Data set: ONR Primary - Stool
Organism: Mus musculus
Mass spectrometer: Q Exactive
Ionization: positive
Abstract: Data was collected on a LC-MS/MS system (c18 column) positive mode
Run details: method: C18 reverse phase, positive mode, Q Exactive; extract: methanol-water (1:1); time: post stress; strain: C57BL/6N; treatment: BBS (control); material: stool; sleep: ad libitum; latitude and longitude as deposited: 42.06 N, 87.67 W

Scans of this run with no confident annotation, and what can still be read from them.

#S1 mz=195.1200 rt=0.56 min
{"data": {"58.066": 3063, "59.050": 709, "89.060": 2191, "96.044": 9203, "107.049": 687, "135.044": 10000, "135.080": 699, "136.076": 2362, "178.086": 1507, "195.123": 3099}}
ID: No annotation.

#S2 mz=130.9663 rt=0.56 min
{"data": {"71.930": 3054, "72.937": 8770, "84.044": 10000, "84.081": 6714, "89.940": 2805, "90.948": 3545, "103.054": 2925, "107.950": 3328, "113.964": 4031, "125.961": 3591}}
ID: Likely inorganic or metal-containing ion.

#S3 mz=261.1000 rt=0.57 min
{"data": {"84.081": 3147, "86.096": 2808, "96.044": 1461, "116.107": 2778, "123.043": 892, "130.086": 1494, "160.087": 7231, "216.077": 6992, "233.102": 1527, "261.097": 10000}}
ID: Low-mass fragments fit 160.087 C9H10N3+, 130.086 C6H12NO2+, 116.107 C6H14NO+, 96.044 C5H6NO+, 86.096 C5H12N+, 84.081 C5H10N+. Commonly read as 86.096 (leucine or isoleucine immonium), 84.081 (lysine or pipecolate immonium), though other structures fit.

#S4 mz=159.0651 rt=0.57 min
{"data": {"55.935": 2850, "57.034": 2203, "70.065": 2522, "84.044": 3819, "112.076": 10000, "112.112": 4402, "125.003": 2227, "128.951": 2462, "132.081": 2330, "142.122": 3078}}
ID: Low-mass fragments fit 84.044 C4H6NO+, 57.034 C3H5O+. Commonly read as 84.044 (glutamate or glutamine fragment), though other structures fit.

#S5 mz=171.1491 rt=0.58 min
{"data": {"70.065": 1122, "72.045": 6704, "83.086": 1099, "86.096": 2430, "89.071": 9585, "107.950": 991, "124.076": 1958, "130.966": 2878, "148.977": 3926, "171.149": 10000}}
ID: Tentatively 3-Cyclohexyl-1,1-dimethylurea, CN(C)C(=O)NC1CCCCC1 (C9H18N2O, [M+H]+).
Structure candidates for C9H18N2O [M+H]+, most likely first: 3-Cyclohexyl-1,1-dimethylurea, CN(C)C(=O)NC1CCCCC1 0.56; none of these 0.44
Fragment ions: m/z 70.065 C4H8N+; m/z 72.045 C3H6NO+; m/z 83.086 C6H11+; m/z 86.096 C5H12N+; m/z 89.071 C3H9N2O+; m/z 171.149 C9H19N2O+ (precursor)

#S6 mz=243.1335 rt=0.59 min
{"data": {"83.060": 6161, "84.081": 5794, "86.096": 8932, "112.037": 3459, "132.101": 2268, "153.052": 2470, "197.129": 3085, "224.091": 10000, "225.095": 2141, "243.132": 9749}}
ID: Composition C11H19N2O4+; not identified further. Class: Carboxylic acids and derivatives.
Fragment ions: m/z 83.060 C4H7N2+; m/z 84.081 C5H10N+; m/z 86.096 C5H12N+; m/z 132.101 C6H14NO2+; m/z 197.129 C10H17N2O2+; m/z 243.132 C11H19N2O4+ (precursor)

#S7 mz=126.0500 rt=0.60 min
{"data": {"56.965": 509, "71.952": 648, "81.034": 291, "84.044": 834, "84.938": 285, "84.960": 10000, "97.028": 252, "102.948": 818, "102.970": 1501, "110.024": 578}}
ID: Unassigned.

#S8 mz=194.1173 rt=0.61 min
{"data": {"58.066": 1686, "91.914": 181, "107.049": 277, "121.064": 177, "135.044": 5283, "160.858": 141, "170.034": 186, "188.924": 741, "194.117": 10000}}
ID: Tentatively (4-carboxyphenyl)methyl-trimethylazanium, C[N+](C)(C)Cc1ccc(C(=O)O)cc1 or a related isomer (C11H16NO2, [M]+).
Structure candidates for C11H16NO2 [M]+, most likely first: (4-carboxyphenyl)methyl-trimethylazanium, C[N+](C)(C)Cc1ccc(C(=O)O)cc1 0.49; (3-carboxyphenyl)methyl-trimethylazanium, C[N+](C)(C)Cc1cccc(C(=O)O)c1 0.06; none of these 0.45
Fragment ions: m/z 58.066 C3H8N+; m/z 107.049 C7H7O+; m/z 135.044 C8H7O2+; m/z 194.117 C11H16NO2+ (precursor)

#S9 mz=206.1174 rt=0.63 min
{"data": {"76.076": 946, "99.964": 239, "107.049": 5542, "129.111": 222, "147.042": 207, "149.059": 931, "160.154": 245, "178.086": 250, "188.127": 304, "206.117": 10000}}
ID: C12H16NO2+; most likely C12H15NO2 as [M+H]+. No structure assigned.
Structure candidates, most likely first: N-cyclopropyl-3-(4-hydroxyphenyl)propanamide, O=C(CCc1ccc(O)cc1)NC1CC1 as [M+H]+ 0.43; O=C(CCc1ccc(O)cc1)NCCCO as [M+H-H2O]+ (in silico) 0.03; none of these 0.54
Fragment ions: m/z 76.076 C3H10NO+; m/z 107.049 C7H7O+; m/z 149.059 C9H9O2+; m/z 178.086 C10H12NO2+; m/z 206.117 C12H16NO2+ (precursor)

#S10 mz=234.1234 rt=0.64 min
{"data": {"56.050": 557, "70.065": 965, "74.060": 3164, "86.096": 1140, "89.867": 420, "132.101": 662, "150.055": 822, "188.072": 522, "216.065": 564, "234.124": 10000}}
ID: Tentative composition C12H16N3O2+. The call may need more than this one scan.
Fragment ions: m/z 56.050 C3H6N+; m/z 70.065 C4H8N+; m/z 74.060 C3H8NO+; m/z 86.096 C5H12N+; m/z 150.055 C8H8NO2+; m/z 234.124 C12H16N3O2+ (precursor)

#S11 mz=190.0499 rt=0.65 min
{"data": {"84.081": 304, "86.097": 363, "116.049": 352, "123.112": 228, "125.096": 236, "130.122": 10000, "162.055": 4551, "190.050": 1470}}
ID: Composition C10H8NO3+; not identified further. Some main peaks are unassigned, so the spectrum may be mixed.

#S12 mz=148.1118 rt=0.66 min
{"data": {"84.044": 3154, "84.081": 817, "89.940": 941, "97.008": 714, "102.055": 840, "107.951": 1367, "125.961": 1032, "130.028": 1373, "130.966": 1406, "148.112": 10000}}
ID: Composition C10H14N+; not identified further. Possibly formed in the source.

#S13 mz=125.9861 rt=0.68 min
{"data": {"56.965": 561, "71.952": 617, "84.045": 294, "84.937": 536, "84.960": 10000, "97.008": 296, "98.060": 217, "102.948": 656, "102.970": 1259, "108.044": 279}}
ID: Reads as calcium adduct ion (CaC3H4NO2+).

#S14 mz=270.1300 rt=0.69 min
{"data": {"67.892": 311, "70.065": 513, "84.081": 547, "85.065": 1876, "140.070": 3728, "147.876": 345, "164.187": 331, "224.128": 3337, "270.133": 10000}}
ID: Low-mass fragments fit 85.065 C5H9O+, 84.081 C5H10N+, 70.065 C4H8N+.

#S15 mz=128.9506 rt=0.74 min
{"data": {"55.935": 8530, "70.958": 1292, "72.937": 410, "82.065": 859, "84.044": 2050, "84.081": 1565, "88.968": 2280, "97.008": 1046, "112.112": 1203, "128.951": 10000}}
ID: Likely inorganic or metal-containing ion.

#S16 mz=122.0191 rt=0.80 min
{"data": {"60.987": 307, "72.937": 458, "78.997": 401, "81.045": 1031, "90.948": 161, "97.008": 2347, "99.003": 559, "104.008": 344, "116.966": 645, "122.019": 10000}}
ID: Precursor loses H2O to 104.008.

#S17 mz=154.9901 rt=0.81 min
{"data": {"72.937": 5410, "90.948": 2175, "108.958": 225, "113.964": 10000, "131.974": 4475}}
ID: Likely inorganic or metal-containing ion.

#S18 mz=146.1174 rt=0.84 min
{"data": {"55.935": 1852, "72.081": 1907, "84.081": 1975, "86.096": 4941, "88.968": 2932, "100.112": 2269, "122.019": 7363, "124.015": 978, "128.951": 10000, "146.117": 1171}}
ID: Composition C7H16NO2+; not identified further. Some main peaks are unassigned, so the spectrum may be mixed.

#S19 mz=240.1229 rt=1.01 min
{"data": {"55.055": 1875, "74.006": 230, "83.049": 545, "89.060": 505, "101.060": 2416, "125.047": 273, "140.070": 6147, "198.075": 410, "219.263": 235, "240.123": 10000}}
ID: Tentative composition C12H18NO4+. A better scan would help confirm this.
Fragment ions: m/z 55.055 C4H7+; m/z 83.049 C5H7O+; m/z 89.060 C4H9O2+; m/z 101.060 C5H9O2+; m/z 140.070 C7H10NO2+; m/z 198.075 C9H12NO4+; m/z 240.123 C12H18NO4+ (precursor)

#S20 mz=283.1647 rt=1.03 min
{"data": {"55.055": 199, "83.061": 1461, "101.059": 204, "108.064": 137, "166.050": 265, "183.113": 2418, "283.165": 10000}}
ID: Tentative composition C14H23N2O4+.
Structure candidates for C14H23N2O4 [M]+, most likely first: Cc1n(CCCCC(=O)O)cc[n+]1CCCCC(=O)O (in silico) 0.16; none of these 0.84
Fragment ions: m/z 55.055 C4H7+; m/z 83.061 C4H7N2+; m/z 101.059 C5H9O2+; m/z 166.050 C8H8NO3+; m/z 183.113 C9H15N2O2+; m/z 283.165 C14H23N2O4+ (precursor)

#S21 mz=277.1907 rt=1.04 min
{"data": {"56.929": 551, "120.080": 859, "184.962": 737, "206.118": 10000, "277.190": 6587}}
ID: C16H25N2O2+; most likely C16H24N2O2 as [M+H]+. No structure assigned.
Structure candidates for C16H24N2O2 [M+H]+, most likely first: 2-(4-methoxyphenyl)-N-(3-pyrrolidin-1-ylpropyl)acetamide, COc1ccc(CC(=O)NCCCN2CCCC2)cc1 0.13; COc1ccc(CC(=O)N(C)CCN2CCCC2)cc1 0.04; COc1cccc(CC(=O)N(C)CCN2CCCC2)c1 0.03; none of these 0.80
Fragment ions: m/z 120.080 C8H10N+; m/z 206.118 C12H16NO2+; m/z 277.190 C16H25N2O2+ (precursor)

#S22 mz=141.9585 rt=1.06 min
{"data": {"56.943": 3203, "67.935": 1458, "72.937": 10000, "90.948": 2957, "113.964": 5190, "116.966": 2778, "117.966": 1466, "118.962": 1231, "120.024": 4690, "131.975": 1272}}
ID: Likely inorganic or metal-containing ion.

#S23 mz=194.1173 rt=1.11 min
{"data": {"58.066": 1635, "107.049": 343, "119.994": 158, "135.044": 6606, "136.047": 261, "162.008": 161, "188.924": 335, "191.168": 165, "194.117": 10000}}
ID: Tentatively (4-carboxyphenyl)methyl-trimethylazanium, C[N+](C)(C)Cc1ccc(C(=O)O)cc1 or a related isomer (C11H16NO2, [M]+).
Structure candidates for C11H16NO2 [M]+, most likely first: (4-carboxyphenyl)methyl-trimethylazanium, C[N+](C)(C)Cc1ccc(C(=O)O)cc1 0.50; (3-carboxyphenyl)methyl-trimethylazanium, C[N+](C)(C)Cc1cccc(C(=O)O)c1 0.06; none of these 0.44
Fragment ions: m/z 58.066 C3H8N+; m/z 107.049 C7H7O+; m/z 135.044 C8H7O2+; m/z 194.117 C11H16NO2+ (precursor)

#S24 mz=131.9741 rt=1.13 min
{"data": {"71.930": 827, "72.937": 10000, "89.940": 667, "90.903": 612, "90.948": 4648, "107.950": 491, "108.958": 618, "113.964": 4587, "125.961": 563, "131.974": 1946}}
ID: Likely inorganic or metal-containing ion.

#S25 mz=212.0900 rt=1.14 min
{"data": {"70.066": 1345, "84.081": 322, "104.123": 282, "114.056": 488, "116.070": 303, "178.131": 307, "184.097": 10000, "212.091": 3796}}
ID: C10H14NO4+; most likely C10H13NO4 as [M+H]+. No structure assigned.
Structure candidates, most likely first: O=C(CO)C1C(=O)CC2CCCN2C1=O as [M+H]+ 0.09; CC(CC(=O)O)C(=O)N1CCCC1C(=O)O as [M+H-H2O]+ 0.04; none of these 0.87
Fragment ions: m/z 70.066 C4H8N+; m/z 114.056 C5H8NO2+; m/z 184.097 C9H14NO3+; m/z 212.091 C10H14NO4+ (precursor)

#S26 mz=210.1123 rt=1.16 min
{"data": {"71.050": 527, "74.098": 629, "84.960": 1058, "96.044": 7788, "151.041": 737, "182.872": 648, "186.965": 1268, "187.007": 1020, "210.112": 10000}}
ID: C11H16NO3+; most likely C11H15NO3 as [M+H]+. No structure assigned. A better scan would help confirm this.
Fragment ions: m/z 71.050 C4H7O+; m/z 96.044 C5H6NO+; m/z 210.112 C11H16NO3+ (precursor)

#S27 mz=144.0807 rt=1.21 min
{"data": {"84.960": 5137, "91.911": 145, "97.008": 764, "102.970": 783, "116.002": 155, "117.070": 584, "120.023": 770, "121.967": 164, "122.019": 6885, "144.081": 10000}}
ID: Tentative composition C10H10N+. This ion alone may not settle the call. Some main peaks are unassigned, so the spectrum may be mixed.

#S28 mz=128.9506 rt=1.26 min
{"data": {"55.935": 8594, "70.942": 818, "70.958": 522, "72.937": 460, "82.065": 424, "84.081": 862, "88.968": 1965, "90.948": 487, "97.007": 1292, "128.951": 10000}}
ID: Likely inorganic or metal-containing ion.

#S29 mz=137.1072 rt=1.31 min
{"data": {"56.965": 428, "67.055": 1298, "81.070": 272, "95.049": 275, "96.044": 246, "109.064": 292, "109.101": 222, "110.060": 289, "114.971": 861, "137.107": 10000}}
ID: Tentative composition C8H13N2+. This ion alone may not settle the call.

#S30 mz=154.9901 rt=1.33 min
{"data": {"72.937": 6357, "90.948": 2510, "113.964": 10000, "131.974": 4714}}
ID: Likely inorganic or metal-containing ion.

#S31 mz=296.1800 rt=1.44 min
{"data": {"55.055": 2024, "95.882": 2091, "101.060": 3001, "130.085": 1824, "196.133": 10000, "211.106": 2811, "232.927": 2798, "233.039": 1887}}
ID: Low-mass fragments fit 101.060 C5H9O2+, 55.055 C4H7+.

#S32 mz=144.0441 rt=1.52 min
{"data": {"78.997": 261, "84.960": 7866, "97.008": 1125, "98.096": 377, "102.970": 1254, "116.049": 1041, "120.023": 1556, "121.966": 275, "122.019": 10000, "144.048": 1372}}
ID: Tentative composition C9H6NO+. A better scan would help confirm this. Some main peaks are unassigned, so the spectrum may be mixed.

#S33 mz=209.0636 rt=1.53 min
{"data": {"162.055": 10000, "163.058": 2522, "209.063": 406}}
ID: C10H10NO4+; most likely C10H9NO4 as [M+H]+. No structure assigned. The selected precursor is its M+1 isotope peak.

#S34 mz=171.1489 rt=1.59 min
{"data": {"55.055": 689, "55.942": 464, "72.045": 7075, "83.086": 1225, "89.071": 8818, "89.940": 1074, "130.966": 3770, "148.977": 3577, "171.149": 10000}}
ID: Tentatively 3-Cyclohexyl-1,1-dimethylurea, CN(C)C(=O)NC1CCCCC1 (C9H18N2O, [M+H]+).
Structure candidates for C9H18N2O [M+H]+, most likely first: 3-Cyclohexyl-1,1-dimethylurea, CN(C)C(=O)NC1CCCCC1 0.58; none of these 0.42
Fragment ions: m/z 55.055 C4H7+; m/z 72.045 C3H6NO+; m/z 83.086 C6H11+; m/z 89.071 C3H9N2O+; m/z 171.149 C9H19N2O+ (precursor)
